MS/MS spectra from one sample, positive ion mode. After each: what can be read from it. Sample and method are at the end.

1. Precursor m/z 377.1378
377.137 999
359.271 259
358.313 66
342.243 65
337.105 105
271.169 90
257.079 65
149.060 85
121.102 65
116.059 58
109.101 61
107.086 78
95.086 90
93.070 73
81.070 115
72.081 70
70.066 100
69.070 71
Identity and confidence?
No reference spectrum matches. No confident formula. Small ions: 121.102 C9H13+, 109.101 C8H13+, 107.086 C8H11+, 95.086 C7H11+, 93.070 C7H9+, 81.070 C6H9+, 72.081 C4H10N+, 70.066 C4H8N+, 69.070 C5H9+. tR 248 s.

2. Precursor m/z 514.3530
514.355 999 C31H48NO5+ precursor
201.164 37 C15H21+
199.149 81 C15H19+
187.148 116 C14H19+
185.133 40 C14H17+
175.148 102 C13H19+
173.133 77 C13H17+
161.133 128 C12H17+
159.117 138 C12H15+
149.133 43 C11H17+
145.101 98 C11H13+
133.101 46 C10H13+
121.101 37 C9H13+
119.086 125 C9H11+
109.101 43 C8H13+
107.086 81 C8H11+
95.086 86 C7H11+
81.070 43 C6H9+
Identity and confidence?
Best ion formula, uncertain: C31H48NO5+. A better scan would help confirm this. tR 265 s.

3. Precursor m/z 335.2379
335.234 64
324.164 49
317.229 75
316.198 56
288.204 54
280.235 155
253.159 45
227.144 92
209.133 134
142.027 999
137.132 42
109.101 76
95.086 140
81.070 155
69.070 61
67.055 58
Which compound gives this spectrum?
Best ion formula, uncertain: C24H31O+. This ion alone may not settle the call. Much of the strong signal is not assigned to this ion. tR 242 s.

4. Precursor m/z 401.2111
309.171 213
308.168 999 C17H26NO2S+ (loss of C2H7NO3)
281.176 131
280.173 543 C16H26NOS+ (loss of C3H7NO4)
262.180 131 C16H24NO2+ (loss of C3H9NO3S)
239.146 72 C14H23OS+ (loss of C5H10N2O4)
223.189 144
223.169 92 C14H23O2+ (loss of C5H10N2O3S)
222.186 899 C14H24NO+ (loss of C5H9NO4S)
179.048 181
162.022 161 C5H8NO3S+
155.143 150 C10H19O+
154.032 78 C7H8NOS+
145.061 183 C5H9N2O3+
95.086 79 C7H11+
81.070 77 C6H9+
76.022 77 C2H6NS+
71.086 72 C5H11+
What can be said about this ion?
Likely formula C19H32N2O5S ([M+H]+, ion C19H33N2O5S+). Likely class: Carboxylic acids and derivatives. tR 247 s.

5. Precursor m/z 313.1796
313.180 999 C20H25O3+ precursor
277.217 92
268.096 141
267.174 82 C19H23O+ (loss of CH2O2)
185.096 339 C13H13O+ (loss of C7H12O2)
160.085 61
159.081 731 C11H11O+ (loss of C9H14O2)
158.118 339
140.107 85
135.117 108 C10H15+ (loss of C10H10O3)
133.101 51 C10H13+ (loss of C10H12O3)
121.101 97 C9H13+ (loss of C11H12O3)
119.086 54 C9H11+ (loss of C11H14O3)
109.101 90 C8H13+
107.085 84 C8H11+
95.086 168 C7H11+
93.070 50 C7H9+
81.070 168 C6H9+
Best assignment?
Likely formula C20H24O3 ([M+H]+, ion C20H25O3+). tR 243 s.
Ranked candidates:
- Cc1c2c(cc3occc13)C1(C)CCCC(C)(C(=O)O)C1CC2 as [M+H]+, p=10%
- C=C(CO)c1ccc2c(c1)C(O)CC1C(C)(C(=O)O)CCCC21C as [M+H-H2O]+, p=3%
- none of these, p=87%

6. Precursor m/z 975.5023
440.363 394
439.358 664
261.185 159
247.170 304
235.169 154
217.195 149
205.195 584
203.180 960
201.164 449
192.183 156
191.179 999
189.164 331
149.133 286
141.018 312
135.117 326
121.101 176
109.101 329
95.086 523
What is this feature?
Likely Betavulgaroside III, CC1(C)CCC2(C(=O)OC3OC(CO)C(O)C(O)C3O)CCC3(C)C(=CCC4C5(C)CCC(OC6OC(C(=O)O)C(O)C(OC(OCC(=O)O)C(O)C(=O)O)C6O)C(C)(C)C5CCC43C)C2C1 or a close isomer (C47H72O20, [M+NH4]+). The selected precursor is its M+1 isotope peak. tR 244 s.

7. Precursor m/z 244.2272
226.083 95
205.138 79
199.147 102
160.844 73
125.096 64 C8H13O+ (loss of C6H17NO)
121.102 117 C9H13+ (loss of C5H17NO2)
120.081 85
108.147 67
107.049 65
97.101 61 C7H13+ (loss of C7H17NO2)
97.065 75 C6H9O+ (loss of C8H21NO)
95.086 94 C7H11+ (loss of C7H19NO2)
86.097 999 C5H12N+ (loss of C9H18O2)
83.086 85 C6H11+ (loss of C8H19NO2)
74.097 60 C4H12N+ (loss of C10H18O2)
72.081 73 C4H10N+ (loss of C10H20O2)
57.070 65 C4H9+ (loss of C10H21NO2)
Identity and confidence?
Likely formula C14H29NO2 ([M+H]+, ion C14H30NO2+). tR 263 s.
Ranked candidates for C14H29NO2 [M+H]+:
- CCCCCC(CC)NC(CC(C)C)C(=O)O, p=22%
- CCCCCC(CC)NC(C(=O)O)C(C)CC, p=9%
- none of these, p=69%

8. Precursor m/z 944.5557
425.378 434 C30H49O+
205.195 110 C15H25+
203.179 114 C15H23+
189.163 107 C14H21+
177.164 139 C13H21+
159.029 114 C6H7O5+
149.133 131 C11H17+
147.065 162 C6H11O4+
141.018 296 C6H5O4+
129.055 465 C6H9O3+
123.117 112 C9H15+
121.101 116 C9H13+
111.044 131 C6H7O2+
109.102 158 C8H13+
107.086 110 C8H11+
95.086 225 C7H11+
85.029 999 C4H5O2+
71.050 335 C4H7O+
Best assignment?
[M+NH4]+ of C48H78O17; a weak lead is CC1OC(OC2C(OC3C(OC4CCC5(C)C(CCC6(C)C5CC=C5C7CC(C)(C)CC(O)C7(C)CCC56C)C4(C)C)OC(C(=O)O)C(O)C3O)OC(CO)C(O)C2O)C(O)C(O)C1O or something close to it. Likely class: Organooxygen compounds. tR 272 s.
Ranked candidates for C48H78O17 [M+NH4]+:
- CC1OC(OC2C(OC3C(OC4CCC5(C)C(CCC6(C)C5CC=C5C7CC(C)(C)CC(O)C7(C)CCC56C)C4(C)C)OC(C(=O)O)C(O)C3O)OC(CO)C(O)C2O)C(O)C(O)C1O, p=65%
- CC1OC(OC2C(OC3C(OC4CCC5(C)C6CC=C7C8CC(C)(C)CC(O)C8(C)CCC7(C)C6(C)CCC5(C)C4(C)CO)OC(C(=O)O)C(O)C3O)OCC(O)C2O)C(O)C(O)C1O, p=3%
- none of these, p=32%

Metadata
Organism or sample type: Mus musculus
Acquired on: QExactive
Run details: time: 1 week; material: feces; strain: DBA/2J
Project: Mouse Paroxetine administration
